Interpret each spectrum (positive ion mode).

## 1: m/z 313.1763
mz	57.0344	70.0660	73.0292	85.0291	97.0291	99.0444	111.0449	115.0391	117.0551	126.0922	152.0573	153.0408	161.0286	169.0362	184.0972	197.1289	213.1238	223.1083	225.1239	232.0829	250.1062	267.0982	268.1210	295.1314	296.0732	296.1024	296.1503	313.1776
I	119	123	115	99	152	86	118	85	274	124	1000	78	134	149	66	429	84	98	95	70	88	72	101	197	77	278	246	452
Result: Neutral losses: NH3 to 296.1503, C2H7N to 268.1210. Fragments with one fitting formula: 126.0922 C7H12NO+, 117.0551 C5H9O3+, 115.0391 C5H7O3+, 111.0449 C6H7O2+, 99.0444 C5H7O2+, 97.0291 C5H5O2+, 85.0291 C4H5O2+, 73.0292 C3H5O2+, 70.0660 C4H8N+. Eluted at 4.2 min.

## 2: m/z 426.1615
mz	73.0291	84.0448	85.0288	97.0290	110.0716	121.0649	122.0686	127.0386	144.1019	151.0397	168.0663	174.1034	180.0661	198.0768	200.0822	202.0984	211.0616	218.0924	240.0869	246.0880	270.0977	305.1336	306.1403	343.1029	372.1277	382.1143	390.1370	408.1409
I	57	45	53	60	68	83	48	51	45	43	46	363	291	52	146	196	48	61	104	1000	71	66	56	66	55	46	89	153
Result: Fragments with one fitting formula: 174.1034 C10H12N3+, 110.0716 C5H8N3+, 97.0290 C5H5O2+, 85.0288 C4H5O2+, 73.0291 C3H5O2+. Candidate ion formulas, none certain: C17H24N5O8+ (score 0.16, explains 80%). Eluted at 4.2 min.

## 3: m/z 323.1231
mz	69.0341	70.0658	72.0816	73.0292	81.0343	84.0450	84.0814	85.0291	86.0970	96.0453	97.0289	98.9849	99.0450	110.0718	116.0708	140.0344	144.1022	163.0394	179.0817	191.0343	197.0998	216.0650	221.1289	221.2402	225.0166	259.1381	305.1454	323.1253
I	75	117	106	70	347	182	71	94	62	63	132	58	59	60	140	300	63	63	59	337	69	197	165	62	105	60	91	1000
assignment	C4H5O+	C4H8N+	C4H10N+	C3H5O2+	C5H5O+	C4H6NO+	C5H10N+	C4H5O2+	C5H12N+	C5H6NO+	C5H5O2+	-	C5H7O2+	-	C5H10NO2+	C6H6NO3+	C7H14NO2+	C9H7O3+	C9H11N2O2+	C10H7O4+	-	-	C12H17N2O2+	-	-	-	-	precursor
Result: Ion formula probably C15H19N2O6+. The call may need more than this one scan. Eluted at 4.2 min.

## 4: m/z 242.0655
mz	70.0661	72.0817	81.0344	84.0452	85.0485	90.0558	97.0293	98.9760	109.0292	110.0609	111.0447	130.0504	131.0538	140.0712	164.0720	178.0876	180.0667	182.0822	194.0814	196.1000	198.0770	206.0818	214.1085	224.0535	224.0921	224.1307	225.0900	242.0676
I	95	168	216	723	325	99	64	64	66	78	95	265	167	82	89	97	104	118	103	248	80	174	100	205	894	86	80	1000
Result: Ion formula probably C10H12NO6+. This ion alone may not settle the call. Eluted at 4.2 min.

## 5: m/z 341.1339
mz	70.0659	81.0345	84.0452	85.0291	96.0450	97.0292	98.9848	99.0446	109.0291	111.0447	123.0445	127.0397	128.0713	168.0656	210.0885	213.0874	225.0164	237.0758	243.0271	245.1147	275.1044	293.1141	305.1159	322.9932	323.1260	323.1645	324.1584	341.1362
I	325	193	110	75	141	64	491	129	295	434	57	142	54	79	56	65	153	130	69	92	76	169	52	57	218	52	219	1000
assignment	C4H8N+	C5H5O+	C4H6NO+	C4H5O2+	C5H6NO+	C5H5O2+	-	C5H7O2+	C6H5O2+	C6H7O2+	C7H7O2+	C6H7O3+	C6H10NO2+	C8H10NO3+	-	C9H13N2O4+	-	-	-	C10H17N2O5+	C14H15N2O4+	C14H17N2O5+	-	-	C15H19N2O6+	-	-	precursor
Result: Ion formula probably C15H21N2O7+. The call may need more than this one scan. Eluted at 4.2 min.

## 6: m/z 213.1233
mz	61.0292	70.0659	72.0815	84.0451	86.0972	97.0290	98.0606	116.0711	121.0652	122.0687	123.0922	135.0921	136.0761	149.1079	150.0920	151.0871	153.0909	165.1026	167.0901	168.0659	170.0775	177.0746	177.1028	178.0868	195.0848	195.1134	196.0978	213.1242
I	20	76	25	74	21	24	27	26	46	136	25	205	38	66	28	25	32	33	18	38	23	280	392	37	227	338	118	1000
assignment	C2H5O2+	C4H8N+	C4H10N+	C4H6NO+	C5H12N+	C5H5O2+	C5H8NO+	C5H10NO2+	C8H9O+	-	C7H11N2+	C8H11N2+	C8H10NO+	C9H13N2+	C9H12NO+	C8H11N2O+	C9H13O2+	C9H13N2O+	-	C8H10NO3+	-	-	C10H13N2O+	C10H12NO2+	-	C10H15N2O2+	C10H14NO3+	precursor
Result: Ion C10H17N2O3+, likely [M+H]+ of C10H16N2O3; structure open. Eluted at 4.2 min.

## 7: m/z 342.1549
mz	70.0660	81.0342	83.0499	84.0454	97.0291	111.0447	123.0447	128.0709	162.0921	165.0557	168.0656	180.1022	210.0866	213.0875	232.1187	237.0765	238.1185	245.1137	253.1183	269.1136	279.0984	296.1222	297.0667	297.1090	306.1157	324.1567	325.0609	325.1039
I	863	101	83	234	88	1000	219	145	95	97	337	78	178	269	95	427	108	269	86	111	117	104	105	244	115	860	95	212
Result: Fragments with one fitting formula: 128.0709 C6H10NO2+, 123.0447 C7H7O2+, 111.0447 C6H7O2+, 97.0291 C5H5O2+, 83.0499 C5H7O+, 81.0342 C5H5O+, 70.0660 C4H8N+. Possible markers: 70.0660 (proline immonium). Eluted at 4.2 min.

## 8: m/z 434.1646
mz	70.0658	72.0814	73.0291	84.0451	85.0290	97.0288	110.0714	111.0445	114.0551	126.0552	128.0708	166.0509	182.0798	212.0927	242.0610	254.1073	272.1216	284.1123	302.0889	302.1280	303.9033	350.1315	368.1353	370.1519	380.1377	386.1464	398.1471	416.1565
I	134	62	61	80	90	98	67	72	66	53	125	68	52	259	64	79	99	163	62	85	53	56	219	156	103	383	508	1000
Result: Neutral losses: H2O to 416.1565. Fragments with one fitting formula: 126.0552 C6H8NO2+, 114.0551 C5H8NO2+, 111.0445 C6H7O2+, 110.0714 C5H8N3+, 97.0288 C5H5O2+, 85.0290 C4H5O2+, 84.0451 C4H6NO+, 73.0291 C3H5O2+, 72.0814 C4H10N+, 70.0658 C4H8N+. Eluted at 4.2 min.

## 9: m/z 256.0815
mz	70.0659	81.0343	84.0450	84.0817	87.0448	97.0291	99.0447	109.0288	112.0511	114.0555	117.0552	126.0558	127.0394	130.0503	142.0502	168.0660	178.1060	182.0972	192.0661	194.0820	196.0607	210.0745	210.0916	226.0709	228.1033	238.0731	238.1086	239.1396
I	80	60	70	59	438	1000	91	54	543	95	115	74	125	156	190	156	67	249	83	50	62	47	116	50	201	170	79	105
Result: Neutral losses: H2O to 238.0731, C5H7NO3 to 127.0394. Fragments with one fitting formula: 168.0660 C8H10NO3+, 142.0502 C6H8NO3+, 130.0503 C5H8NO3+, 127.0394 C6H7O3+, 126.0558 C6H8NO2+, 117.0552 C5H9O3+, 114.0555 C5H8NO2+, 112.0511 C4H6N3O+, 109.0288 C6H5O2+, 99.0447 C5H7O2+, 97.0291 C5H5O2+, 87.0448 C4H7O2+, 84.0817 C5H10N+, 84.0450 C4H6NO+, 81.0343 C5H5O+, 70.0659 C4H8N+. Eluted at 4.2 min.

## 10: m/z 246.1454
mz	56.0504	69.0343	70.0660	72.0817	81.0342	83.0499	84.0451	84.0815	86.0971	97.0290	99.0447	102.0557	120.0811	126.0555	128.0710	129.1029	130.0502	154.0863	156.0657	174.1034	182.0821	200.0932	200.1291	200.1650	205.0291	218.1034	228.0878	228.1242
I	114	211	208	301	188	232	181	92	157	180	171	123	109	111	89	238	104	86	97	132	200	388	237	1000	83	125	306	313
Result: Fragments with one fitting formula: 130.0502 C5H8NO3+, 129.1029 C6H13N2O+, 128.0710 C6H10NO2+, 126.0555 C6H8NO2+, 120.0811 C8H10N+, 102.0557 C4H8NO2+, 99.0447 C5H7O2+, 97.0290 C5H5O2+, 86.0971 C5H12N+, 84.0815 C5H10N+, 84.0451 C4H6NO+, 83.0499 C5H7O+, 81.0342 C5H5O+, 72.0817 C4H10N+, 70.0660 C4H8N+, 69.0343 C4H5O+. Possible markers: 86.0971 (leucine or isoleucine immonium), 84.0451 (glutamate or glutamine fragment), 70.0660 (proline immonium). Eluted at 4.2 min.

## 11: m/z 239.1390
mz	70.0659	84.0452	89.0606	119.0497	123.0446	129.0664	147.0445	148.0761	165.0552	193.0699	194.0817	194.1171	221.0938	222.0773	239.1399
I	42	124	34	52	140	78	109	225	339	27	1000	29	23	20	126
assignment	C4H8N+	C4H6NO+	-	C8H7O+	C7H7O2+	C5H9N2O2+	C9H7O2+	C9H10NO+	C9H9O3+	-	C10H12NO3+	-	-	-	precursor
Result: Tentatively NCCCNC(Cc1ccc(O)cc1)C(=O)O or a related isomer (C12H18N2O3, [M+H]+). Likely class: Carboxylic acids and derivatives. Eluted at 4.2 min.
Chance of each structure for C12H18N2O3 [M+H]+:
- NCCCNC(Cc1ccc(O)cc1)C(=O)O: 0.49
- something else: 0.51

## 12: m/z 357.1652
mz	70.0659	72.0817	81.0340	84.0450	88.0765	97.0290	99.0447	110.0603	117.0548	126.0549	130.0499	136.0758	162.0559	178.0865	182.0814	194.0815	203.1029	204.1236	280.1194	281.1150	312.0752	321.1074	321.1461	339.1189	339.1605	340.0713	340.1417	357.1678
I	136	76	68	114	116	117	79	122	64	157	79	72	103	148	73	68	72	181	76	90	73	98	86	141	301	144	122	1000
assignment	C4H8N+	C4H10N+	C5H5O+	C4H6NO+	C4H10NO+	C5H5O2+	C5H7O2+	C6H8NO+	C5H9O3+	C6H8NO2+	C5H8NO3+	C8H10NO+	C9H8NO2+	C10H12NO2+	C9H12NO3+	C10H12NO3+	C8H15N2O4+	C9H18NO4+	C14H18NO5+	C13H17N2O5+	-	-	C16H21N2O5+	-	-	-	C16H22NO7+	precursor
Result: Ion formula probably C16H25N2O7+. Eluted at 4.3 min.

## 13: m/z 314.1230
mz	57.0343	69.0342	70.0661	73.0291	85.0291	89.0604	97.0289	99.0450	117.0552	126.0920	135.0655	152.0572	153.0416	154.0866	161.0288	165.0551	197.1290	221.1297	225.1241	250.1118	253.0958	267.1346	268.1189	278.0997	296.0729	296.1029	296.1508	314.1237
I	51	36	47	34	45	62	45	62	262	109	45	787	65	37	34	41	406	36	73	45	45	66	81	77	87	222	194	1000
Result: Ion formula probably C14H20NO7+. This ion alone may not settle the call. Much of the strong signal is not assigned to this ion. Eluted at 4.3 min.

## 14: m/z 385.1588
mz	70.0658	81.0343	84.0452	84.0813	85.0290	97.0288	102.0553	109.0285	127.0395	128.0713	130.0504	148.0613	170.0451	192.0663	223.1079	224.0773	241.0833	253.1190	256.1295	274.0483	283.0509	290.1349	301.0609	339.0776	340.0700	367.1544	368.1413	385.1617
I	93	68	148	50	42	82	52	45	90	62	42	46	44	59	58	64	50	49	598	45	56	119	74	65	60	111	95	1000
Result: Fragments with one fitting formula: 148.0613 C5H10NO4+, 130.0504 C5H8NO3+, 128.0713 C6H10NO2+, 127.0395 C6H7O3+, 102.0553 C4H8NO2+, 97.0288 C5H5O2+, 85.0290 C4H5O2+, 84.0813 C5H10N+, 84.0452 C4H6NO+, 81.0343 C5H5O+, 70.0658 C4H8N+. Possible markers: 84.0452 (glutamate or glutamine fragment), 70.0658 (proline immonium). Eluted at 4.3 min.

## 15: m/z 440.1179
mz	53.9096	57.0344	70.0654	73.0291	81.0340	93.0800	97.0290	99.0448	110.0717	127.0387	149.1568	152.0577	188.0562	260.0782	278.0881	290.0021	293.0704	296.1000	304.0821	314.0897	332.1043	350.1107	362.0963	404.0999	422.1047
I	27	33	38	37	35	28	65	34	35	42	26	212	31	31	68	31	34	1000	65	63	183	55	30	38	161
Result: Fragments with one fitting formula: 97.0290 C5H5O2+. Eluted at 4.3 min.

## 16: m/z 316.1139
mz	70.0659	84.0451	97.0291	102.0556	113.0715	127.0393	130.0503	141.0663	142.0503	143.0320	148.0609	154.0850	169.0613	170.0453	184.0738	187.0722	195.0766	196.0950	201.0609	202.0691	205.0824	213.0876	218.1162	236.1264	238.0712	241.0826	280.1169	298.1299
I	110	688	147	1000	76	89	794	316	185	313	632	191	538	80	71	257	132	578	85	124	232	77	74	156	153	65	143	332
assignment	C4H8N+	C4H6NO+	C5H5O2+	C4H8NO2+	C5H9N2O+	C6H7O3+	C5H8NO3+	C6H9N2O2+	C6H8NO3+	-	C5H10NO4+	-	C7H9N2O3+	C7H8NO4+	-	C7H11N2O4+	C9H11N2O3+	-	-	-	C7H13N2O5+	C9H13N2O4+	-	-	C11H12NO5+	C10H13N2O5+	-	-
Result: Ion C12H18N3O7+, likely [M+H]+ of C12H17N3O7; structure open. Eluted at 4.3 min.

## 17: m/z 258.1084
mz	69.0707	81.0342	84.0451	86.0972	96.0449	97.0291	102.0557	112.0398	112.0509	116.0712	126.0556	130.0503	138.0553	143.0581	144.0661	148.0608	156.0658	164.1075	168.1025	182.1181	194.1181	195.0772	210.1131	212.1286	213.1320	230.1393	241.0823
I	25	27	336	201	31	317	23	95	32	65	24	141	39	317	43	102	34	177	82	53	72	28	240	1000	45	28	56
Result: Ion formula probably C10H16N3O5+. Eluted at 4.3 min.

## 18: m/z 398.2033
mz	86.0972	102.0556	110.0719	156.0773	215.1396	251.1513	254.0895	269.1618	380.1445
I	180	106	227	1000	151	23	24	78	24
assignment	C5H12N+	C4H8NO2+	C5H8N3+	C6H10N3O2+	C10H19N2O3+	-	-	C12H21N4O3+	-
Result: Tentatively CC(C)CC(NC(=O)C(N)CCC(=O)O)C(=O)NC(Cc1cnc[nH]1)C(=O)O or a related isomer (C17H27N5O6, [M+H]+). Eluted at 4.3 min.

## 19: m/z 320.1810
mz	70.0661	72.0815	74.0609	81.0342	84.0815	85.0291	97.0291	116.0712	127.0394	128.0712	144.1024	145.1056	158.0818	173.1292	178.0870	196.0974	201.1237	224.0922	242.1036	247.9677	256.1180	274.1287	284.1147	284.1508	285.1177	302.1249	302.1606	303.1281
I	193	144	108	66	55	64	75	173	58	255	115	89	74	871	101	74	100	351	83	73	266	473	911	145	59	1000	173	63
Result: Fragments with one fitting formula: 173.1292 C8H17N2O2+, 158.0818 C7H12NO3+, 144.1024 C7H14NO2+, 128.0712 C6H10NO2+, 127.0394 C6H7O3+, 116.0712 C5H10NO2+, 97.0291 C5H5O2+, 85.0291 C4H5O2+, 84.0815 C5H10N+, 81.0342 C5H5O+, 74.0609 C3H8NO+, 72.0815 C4H10N+, 70.0661 C4H8N+. Possible markers: 70.0661 (proline immonium). Eluted at 4.3 min.

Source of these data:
Source given for the study: cereal vinegar sediment (food)
Acquired on: Q Exactive HF-X
Method: positive mode, HSS T3, Q Exactive HF-X
Extract: 80% methanol
Material: cereal vinegar sediment
Study: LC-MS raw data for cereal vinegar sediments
Tags: cereal vinegar sediment, LC-MS
